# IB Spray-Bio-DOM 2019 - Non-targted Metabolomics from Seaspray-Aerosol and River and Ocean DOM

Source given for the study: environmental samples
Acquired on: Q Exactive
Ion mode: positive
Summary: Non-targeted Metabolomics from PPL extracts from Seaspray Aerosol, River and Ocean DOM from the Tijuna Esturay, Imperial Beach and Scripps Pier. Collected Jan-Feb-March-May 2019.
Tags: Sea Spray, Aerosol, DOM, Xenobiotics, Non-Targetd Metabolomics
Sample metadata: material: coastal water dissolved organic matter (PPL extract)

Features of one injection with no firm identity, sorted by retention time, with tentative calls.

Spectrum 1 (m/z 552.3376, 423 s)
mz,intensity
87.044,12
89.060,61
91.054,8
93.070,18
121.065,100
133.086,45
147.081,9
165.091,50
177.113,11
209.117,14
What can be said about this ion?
Likely OCCOCCOCCOCCOCCOCCOCCOCCOCCOCCOc1ccccc1 (C26H46O11, [M+NH4]+). Likely class: Phenol ethers.
Structure candidates for C26H46O11 [M+NH4]+, most likely first: OCCOCCOCCOCCOCCOCCOCCOCCOCCOCCOc1ccccc1 (74%); not listed (26%)
Peak formulas, by exact mass: 87.044 C4H7O2+; 89.060 C4H9O2+ (piece *CCOCCO); 91.054 C7H7+; 93.070 C7H9+; 121.065 C8H9O+ (piece *CCOc1ccccc1); 147.081 C10H11O+; 165.091 C10H13O2+ (piece *CCOCCOc1ccccc1); 177.113 C8H17O4+ (piece *CCOCCOCCOCCO); 209.117 C12H17O3+ (piece *CCOCCOCCOc1ccccc1)

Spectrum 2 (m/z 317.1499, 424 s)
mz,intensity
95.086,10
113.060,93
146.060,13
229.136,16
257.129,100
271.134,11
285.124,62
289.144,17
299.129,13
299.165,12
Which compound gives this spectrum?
Ion C17H21N2O4+, likely [M+H]+ of C17H20N2O4; structure open. This scan alone may not settle the call.
Peak formulas, by exact mass: 95.086 C7H11+; 113.060 C6H9O2+; 146.060 C9H8NO+; 257.129 C15H17N2O2+; 285.124 C16H17N2O3+

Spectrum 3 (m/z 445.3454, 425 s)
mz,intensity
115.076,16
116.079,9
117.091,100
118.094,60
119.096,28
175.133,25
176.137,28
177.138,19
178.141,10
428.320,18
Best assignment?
Neutral losses: NH3 to 428.320. Low-mass fragments fit 117.091 C6H13O2+, 115.076 C6H11O2+.

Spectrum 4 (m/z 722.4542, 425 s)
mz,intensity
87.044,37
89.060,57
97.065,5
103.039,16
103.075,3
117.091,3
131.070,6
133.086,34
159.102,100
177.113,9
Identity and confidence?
Tentative formulas, best first: C32H68NO16+ (98% of fragment height). Top candidate: [M+NH4]+ of C32H64O16. If C32H68NO16+: fragment formulas: 177.113 C8H17O4+, 159.102 C8H15O3+, 131.070 C6H11O3+, 103.039 C4H7O3+, 97.065 C6H9O+, 89.060 C4H9O2+, 87.044 C4H7O2+.

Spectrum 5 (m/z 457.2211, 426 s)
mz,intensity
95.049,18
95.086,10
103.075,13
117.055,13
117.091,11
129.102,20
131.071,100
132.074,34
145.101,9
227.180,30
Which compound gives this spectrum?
Low-mass fragments fit 145.101 C11H13+, 131.071 C6H11O3+, 129.102 C6H13N2O+, 117.091 C6H13O2+, 117.055 C5H9O3+, 103.075 C5H11O2+, 95.086 C7H11+, 95.049 C6H7O+.

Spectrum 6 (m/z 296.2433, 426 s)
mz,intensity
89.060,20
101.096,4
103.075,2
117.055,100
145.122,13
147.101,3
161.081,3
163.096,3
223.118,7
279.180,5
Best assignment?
Ion C14H34NO5+, likely [M+NH4]+ of C14H30O5; structure open.
Peak formulas, by exact mass: 89.060 C4H9O2+; 101.096 C6H13O+; 117.055 C5H9O3+; 145.122 C8H17O2+

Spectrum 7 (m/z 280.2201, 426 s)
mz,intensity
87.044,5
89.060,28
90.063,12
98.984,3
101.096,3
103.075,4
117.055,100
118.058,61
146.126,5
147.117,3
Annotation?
Ion C14H31O5+, likely [M+H]+ of C14H30O5; structure open. The selected precursor is its M+1 isotope peak.

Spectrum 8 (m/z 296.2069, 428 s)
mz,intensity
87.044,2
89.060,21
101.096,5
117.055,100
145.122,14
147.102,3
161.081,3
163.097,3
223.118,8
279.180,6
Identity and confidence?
Tentatively methyl 2-[2-[2-(2-butoxyethoxy)ethoxy]ethoxy]acetate, CCCCOCCOCCOCCOCC(=O)OC (C13H26O6, [M+NH4]+).
Structure candidates for C13H26O6 [M+NH4]+, most likely first: methyl 2-[2-[2-(2-butoxyethoxy)ethoxy]ethoxy]acetate, CCCCOCCOCCOCCOCC(=O)OC (66%); not listed (34%)
Peak formulas, by exact mass: 89.060 C4H9O2+; 101.096 C6H13O+; 117.055 C5H9O3+; 145.122 C8H17O2+; 223.118 C9H19O6+; 279.180 C13H27O6+

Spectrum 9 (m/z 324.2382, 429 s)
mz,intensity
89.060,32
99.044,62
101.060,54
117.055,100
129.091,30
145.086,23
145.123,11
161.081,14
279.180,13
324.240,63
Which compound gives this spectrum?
Tentative formulas, best first: C15H34NO6+ (87% of fragment height). If C15H34NO6+: fragment formulas: 279.180 C13H27O6+, 161.081 C7H13O4+, 145.123 C8H17O2+, 145.086 C7H13O3+, 129.091 C7H13O2+, 117.055 C5H9O3+, 101.060 C5H9O2+, 99.044 C5H7O2+, 89.060 C4H9O2+. Neutral losses: C2H7N to 279.180.

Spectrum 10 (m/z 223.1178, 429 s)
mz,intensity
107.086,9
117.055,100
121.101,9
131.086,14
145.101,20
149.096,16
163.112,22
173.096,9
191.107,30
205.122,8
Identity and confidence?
Ion C9H19O6+, likely [M+H]+ of C9H18O6; structure open. Some main peaks are unassigned, so the spectrum may be mixed.

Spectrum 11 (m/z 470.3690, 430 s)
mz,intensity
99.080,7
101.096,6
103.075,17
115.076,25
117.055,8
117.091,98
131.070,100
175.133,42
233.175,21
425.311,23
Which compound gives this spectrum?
Neutral losses: C2H7N to 425.311. Low-mass fragments fit 131.070 C6H11O3+, 117.091 C6H13O2+, 117.055 C5H9O3+, 115.076 C6H11O2+, 103.075 C5H11O2+, 101.096 C6H13O+, 99.080 C6H11O+.

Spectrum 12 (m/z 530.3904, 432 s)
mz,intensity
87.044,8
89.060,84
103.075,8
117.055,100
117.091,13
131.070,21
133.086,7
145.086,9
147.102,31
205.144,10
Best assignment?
Ion C25H56NO10+, likely [M+NH4]+ of C25H52O10; structure open. This scan alone may not settle the call.
Peak formulas, by exact mass: 87.044 C4H7O2+; 89.060 C4H9O2+; 103.075 C5H11O2+; 117.055 C5H9O3+; 117.091 C6H13O2+; 131.070 C6H11O3+; 145.086 C7H13O3+; 147.102 C7H15O3+; 205.144 C10H21O4+

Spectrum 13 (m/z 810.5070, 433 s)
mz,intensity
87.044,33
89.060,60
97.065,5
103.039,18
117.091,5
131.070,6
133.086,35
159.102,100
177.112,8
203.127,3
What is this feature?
Low-mass fragments fit 159.102 C8H15O3+, 131.070 C6H11O3+, 103.039 C4H7O3+, 97.065 C6H9O+, 89.060 C4H9O2+, 87.044 C4H7O2+.

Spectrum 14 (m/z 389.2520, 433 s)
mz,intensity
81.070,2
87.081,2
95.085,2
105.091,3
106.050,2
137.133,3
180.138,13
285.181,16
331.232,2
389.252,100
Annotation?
The ion is C18H38NaO7+. Another ion of the same compound would help confirm this.

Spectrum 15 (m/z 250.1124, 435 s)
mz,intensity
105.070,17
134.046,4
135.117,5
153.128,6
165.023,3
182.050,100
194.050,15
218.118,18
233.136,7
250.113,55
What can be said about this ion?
Tentatively N-(3-methylbut-2-enyl)-2-methylsulfanyl-7H-purin-6-amine, CSc1nc(NCC=C(C)C)c2[nH]cnc2n1 (C11H15N5S, [M+H]+).
Structure candidates for C11H15N5S [M+H]+, most likely first: N-(3-methylbut-2-enyl)-2-methylsulfanyl-7H-purin-6-amine, CSc1nc(NCC=C(C)C)c2[nH]cnc2n1 (57%); not listed (43%)
Peak formulas, by exact mass: 105.070 C8H9+; 134.046 C5H4N5+; 182.050 C6H8N5S+; 194.050 C7H8N5S+; 250.113 precursor

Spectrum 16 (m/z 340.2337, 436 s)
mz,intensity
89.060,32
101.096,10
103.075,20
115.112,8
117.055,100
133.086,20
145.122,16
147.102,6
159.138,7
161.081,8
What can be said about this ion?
Likely CCCCOCCOCCOCCOCCOCC(=O)OC (C15H30O7, [M+NH4]+).
Structure candidates for C15H30O7 [M+NH4]+, most likely first: CCCCOCCOCCOCCOCCOCC(=O)OC (72%); not listed (28%)
Peak formulas, by exact mass: 89.060 C4H9O2+; 101.096 C6H13O+ (piece *CCOCCCC); 103.075 C5H11O2+; 115.112 C7H15O+; 117.055 C5H9O3+ (piece *CCOCC(=O)OC); 145.122 C8H17O2+ (piece *CCOCCOCCCC); 147.102 C7H15O3+; 159.138 C9H19O2+; 161.081 C7H13O4+ (piece *CCOCCOCC(=O)OC)

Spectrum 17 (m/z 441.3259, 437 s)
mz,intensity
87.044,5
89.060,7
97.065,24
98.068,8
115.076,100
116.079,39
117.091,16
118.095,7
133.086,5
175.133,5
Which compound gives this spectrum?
Ion C21H46NO8+, likely [M+NH4]+ of C21H42O8; structure open. The selected precursor is its M+1 isotope peak.

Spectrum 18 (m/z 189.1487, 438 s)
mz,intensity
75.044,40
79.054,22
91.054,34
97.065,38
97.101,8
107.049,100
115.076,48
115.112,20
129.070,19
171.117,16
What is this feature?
Ion C10H21O3+, likely [M+H]+ of C10H20O3; structure open.
Peak formulas, by exact mass: 75.044 C3H7O2+; 79.054 C6H7+; 91.054 C7H7+; 97.065 C6H9O+; 97.101 C7H13+; 115.076 C6H11O2+; 115.112 C7H15O+

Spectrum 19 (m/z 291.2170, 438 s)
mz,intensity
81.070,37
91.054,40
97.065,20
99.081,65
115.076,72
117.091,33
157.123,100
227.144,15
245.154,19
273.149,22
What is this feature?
Tentative composition C15H31O5+.
Peak formulas, by exact mass: 81.070 C6H9+; 91.054 C7H7+; 97.065 C6H9O+; 99.081 C6H11O+; 115.076 C6H11O2+; 117.091 C6H13O2+; 157.123 C9H17O2+

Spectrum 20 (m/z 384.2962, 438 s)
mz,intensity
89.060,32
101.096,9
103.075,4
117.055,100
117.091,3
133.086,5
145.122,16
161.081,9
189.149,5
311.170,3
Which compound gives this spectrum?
Ion C18H42NO7+, likely [M+NH4]+ of C18H38O7; structure open.
Structure candidates for C18H38O7 [M+NH4]+, most likely first: CCCCOCCOCCOCCOCCOCCOCCOCC (18%); not listed (82%)
Peak formulas, by exact mass: 89.060 C4H9O2+; 101.096 C6H13O+; 117.055 C5H9O3+; 145.122 C8H17O2+; 161.081 C7H13O4+; 189.149 C10H21O3+

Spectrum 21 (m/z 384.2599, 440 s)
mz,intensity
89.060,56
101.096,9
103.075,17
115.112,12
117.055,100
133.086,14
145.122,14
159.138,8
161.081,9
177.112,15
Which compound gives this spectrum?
Likely CCCCOCCOCCOCCOCCOCCOCC(=O)OC (C17H34O8, [M+NH4]+).
Structure candidates for C17H34O8 [M+NH4]+, most likely first: CCCCOCCOCCOCCOCCOCCOCC(=O)OC (73%); not listed (27%)
Peak formulas, by exact mass: 89.060 C4H9O2+; 101.096 C6H13O+ (piece *CCOCCCC); 103.075 C5H11O2+; 115.112 C7H15O+; 117.055 C5H9O3+ (piece *CCOCC(=O)OC); 145.122 C8H17O2+ (piece *CCOCCOCCCC); 159.138 C9H19O2+; 161.081 C7H13O4+ (piece *CCOCCOCC(=O)OC); 177.112 C8H17O4+

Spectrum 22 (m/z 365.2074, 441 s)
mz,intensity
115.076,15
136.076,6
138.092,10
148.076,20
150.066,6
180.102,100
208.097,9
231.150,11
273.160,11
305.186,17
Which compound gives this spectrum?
Ion C19H29N2O5+, likely [M+H]+ of C19H28N2O5; structure open.
Peak formulas, by exact mass: 115.076 C6H11O2+; 136.076 C8H10NO+; 138.092 C8H12NO+; 148.076 C9H10NO+; 180.102 C10H14NO2+; 208.097 C11H14NO3+; 231.150 C14H19N2O+; 273.160 C16H21N2O2+; 305.186 C17H25N2O3+

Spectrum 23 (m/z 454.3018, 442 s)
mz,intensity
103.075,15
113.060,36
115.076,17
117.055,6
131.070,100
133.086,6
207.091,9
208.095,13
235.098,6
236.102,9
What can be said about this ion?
Tentative composition C21H44NO9+.
Peak formulas, by exact mass: 103.075 C5H11O2+; 113.060 C6H9O2+; 115.076 C6H11O2+; 117.055 C5H9O3+; 131.070 C6H11O3+

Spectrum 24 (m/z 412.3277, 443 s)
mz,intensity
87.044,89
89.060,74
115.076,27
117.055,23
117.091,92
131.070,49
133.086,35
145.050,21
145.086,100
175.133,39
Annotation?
Ion C20H46NO7+, likely [M+NH4]+ of C20H42O7; structure open.
Peak formulas, by exact mass: 87.044 C4H7O2+; 89.060 C4H9O2+; 115.076 C6H11O2+; 117.055 C5H9O3+; 117.091 C6H13O2+; 131.070 C6H11O3+; 145.050 C6H9O4+; 145.086 C7H13O3+; 175.133 C9H19O3+

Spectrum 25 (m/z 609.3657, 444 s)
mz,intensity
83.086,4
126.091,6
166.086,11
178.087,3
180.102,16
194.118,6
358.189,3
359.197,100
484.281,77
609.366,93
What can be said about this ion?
Ion C34H49N4O6+, likely [M+H]+ of C34H48N4O6; structure open.
Structure candidates for C34H48N4O6 [M+H]+, most likely first: CCC1C(=O)NC(C(C)C2=NC(=Cc3[nH]c(CC4NC(=O)C(C)C4CC)c(C)c3CCC(=O)O)C(CCC(=O)O)=C2C)C1C (16%); CCC1=C(C)C(Cc2[nH]c(CC3N=C(CC4NC(=O)C(C)C4CC)C(C)=C3CCC(=O)O)c(CCC(=O)OC)c2C)NC1=O (in silico) (4%); not listed (80%)
Peak formulas, by exact mass: 83.086 C6H11+; 126.091 C7H12NO+; 166.086 C9H12NO2+; 180.102 C10H14NO2+; 194.118 C11H16NO2+; 359.197 C20H27N2O4+; 484.281 C27H38N3O5+; 609.366 precursor

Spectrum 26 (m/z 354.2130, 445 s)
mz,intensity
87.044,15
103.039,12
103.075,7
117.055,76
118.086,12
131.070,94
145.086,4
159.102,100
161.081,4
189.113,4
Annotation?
Tentative formulas, best first: C15H32NO8+ (90% of fragment height). If C15H32NO8+: fragment formulas: 189.113 C9H17O4+, 161.081 C7H13O4+, 159.102 C8H15O3+, 145.086 C7H13O3+, 131.070 C6H11O3+, 117.055 C5H9O3+, 103.075 C5H11O2+, 103.039 C4H7O3+, 87.044 C4H7O2+.

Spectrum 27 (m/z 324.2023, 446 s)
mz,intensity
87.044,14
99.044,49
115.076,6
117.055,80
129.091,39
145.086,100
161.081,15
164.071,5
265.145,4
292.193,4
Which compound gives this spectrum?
Ion C14H30NO7+, likely [M+NH4]+ of C14H26O7; structure open.
Peak formulas, by exact mass: 87.044 C4H7O2+; 99.044 C5H7O2+; 115.076 C6H11O2+; 117.055 C5H9O3+; 129.091 C7H13O2+; 145.086 C7H13O3+; 161.081 C7H13O4+; 164.071 C9H10NO2+

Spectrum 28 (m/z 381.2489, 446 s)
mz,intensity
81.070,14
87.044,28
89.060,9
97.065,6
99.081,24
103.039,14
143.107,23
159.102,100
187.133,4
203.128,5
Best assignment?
Ion C18H37O8+, likely [M+H]+ of C18H36O8; structure open.
Peak formulas, by exact mass: 81.070 C6H9+; 87.044 C4H7O2+; 89.060 C4H9O2+; 97.065 C6H9O+; 99.081 C6H11O+; 103.039 C4H7O3+; 143.107 C8H15O2+; 159.102 C8H15O3+; 203.128 C10H19O4+

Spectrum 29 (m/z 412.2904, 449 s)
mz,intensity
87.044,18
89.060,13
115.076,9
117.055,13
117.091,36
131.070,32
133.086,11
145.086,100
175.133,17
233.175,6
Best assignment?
Ion C19H42NO8+, likely [M+NH4]+ of C19H38O8; structure open.
Structure candidates for C19H38O8 [M+NH4]+, most likely first: CCCCOCCOCCOCCOCCOCCOCCC(=O)OCC (46%); CCC(C)COCCOCCOCCOCCOCCOCCC(=O)OC (4%); not listed (50%)
Peak formulas, by exact mass: 87.044 C4H7O2+; 89.060 C4H9O2+; 115.076 C6H11O2+; 117.055 C5H9O3+; 117.091 C6H13O2+; 131.070 C6H11O3+; 145.086 C7H13O3+; 175.133 C9H19O3+; 233.175 C12H25O4+

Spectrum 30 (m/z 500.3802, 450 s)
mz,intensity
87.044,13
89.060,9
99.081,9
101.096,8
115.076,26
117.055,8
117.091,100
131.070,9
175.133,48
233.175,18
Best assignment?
Likely PPG (8), CC(O)COC(C)COC(C)COC(C)COC(C)COC(C)COC(C)COC(C)CO (C24H50O9, [M+NH4]+).
Structure candidates for C24H50O9 [M+NH4]+, most likely first: PPG (8), CC(O)COC(C)COC(C)COC(C)COC(C)COC(C)COC(C)COC(C)CO (75%); OCCCOCCCOCCCOCCCOCCCOCCCOCCCOCCCO (5%); CC(O)COC(C)COC(C)COC(C)COCC(C)OCC(C)OCC(C)OCC(C)O (4%); not listed (16%)
Peak formulas, by exact mass: 87.044 C4H7O2+; 89.060 C4H9O2+ (piece *COC(C)CO); 99.081 C6H11O+; 101.096 C6H13O+; 115.076 C6H11O2+; 117.055 C5H9O3+; 117.091 C6H13O2+; 131.070 C6H11O3+; 175.133 C9H19O3+; 233.175 C12H25O4+
